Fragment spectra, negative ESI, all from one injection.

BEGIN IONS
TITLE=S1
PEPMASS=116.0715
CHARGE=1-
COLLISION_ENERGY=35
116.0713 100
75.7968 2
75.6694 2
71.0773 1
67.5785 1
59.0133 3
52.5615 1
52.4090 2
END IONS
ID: The ion is C5H10NO2-. A better scan would help confirm this. tR 330 s.

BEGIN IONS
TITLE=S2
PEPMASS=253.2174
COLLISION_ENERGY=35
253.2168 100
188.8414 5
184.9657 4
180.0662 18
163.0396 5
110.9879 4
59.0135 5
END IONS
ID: Best ion formula, uncertain: C16H29O2-. tR 332 s.

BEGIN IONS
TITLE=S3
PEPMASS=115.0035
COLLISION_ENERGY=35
115.0030 12 C4H3O4- precursor
92.0131 3
83.9834 4
83.9805 4
71.0498 4
71.0135 100 C3H3O2- (loss of CO2)
59.0135 3
55.9559 4
END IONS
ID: [M-H]- of C4H4O4; best candidate, uncertain: Fumaric acid, O=C(O)C=CC(=O)O. A better scan would help confirm this. tR 333 s.
Possible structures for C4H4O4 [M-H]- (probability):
  Fumaric acid, O=C(O)C=CC(=O)O 53%
  5,5-dihydroxyfuran-2-one, O=C1C=CC(O)(O)O1 4%
  other 43%

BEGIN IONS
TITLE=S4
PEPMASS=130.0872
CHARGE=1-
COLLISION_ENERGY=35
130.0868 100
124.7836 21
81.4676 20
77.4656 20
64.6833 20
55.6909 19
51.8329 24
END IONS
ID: Best ion formula, uncertain: C6H12NO2-. A better scan would help confirm this. Much of the strong signal is not assigned to this ion. tR 331 s.

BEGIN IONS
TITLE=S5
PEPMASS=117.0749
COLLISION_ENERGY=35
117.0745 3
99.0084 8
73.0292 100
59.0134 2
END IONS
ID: Best ion formula, uncertain: C5H10NO2-. What was isolated is the M+1 isotope of that ion. The spectrum may be mixed. tR 329 s.

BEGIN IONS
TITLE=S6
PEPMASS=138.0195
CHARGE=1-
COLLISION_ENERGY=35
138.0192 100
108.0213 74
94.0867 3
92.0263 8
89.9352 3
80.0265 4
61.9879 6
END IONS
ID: C6H4NO3-; most likely C6H5NO3 as [M-H]-. No structure assigned. tR 330 s.

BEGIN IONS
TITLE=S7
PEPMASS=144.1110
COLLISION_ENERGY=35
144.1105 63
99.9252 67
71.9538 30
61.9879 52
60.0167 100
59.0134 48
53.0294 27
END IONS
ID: The ion is C8H15O2-. What was isolated is the M+1 isotope of that ion. tR 329 s.

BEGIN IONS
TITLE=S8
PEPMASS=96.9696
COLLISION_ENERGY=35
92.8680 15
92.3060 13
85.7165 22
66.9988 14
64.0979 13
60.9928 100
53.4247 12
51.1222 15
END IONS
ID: Best ion formula, uncertain: CH2ClO3-. tR 332 s.

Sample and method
Organism or sample type: Vibrio cholerae
MS platform: Thermo Fusion Orbitrap
Strain: N16961 background
Method: hilic neg
Material: bacterial cells
Sample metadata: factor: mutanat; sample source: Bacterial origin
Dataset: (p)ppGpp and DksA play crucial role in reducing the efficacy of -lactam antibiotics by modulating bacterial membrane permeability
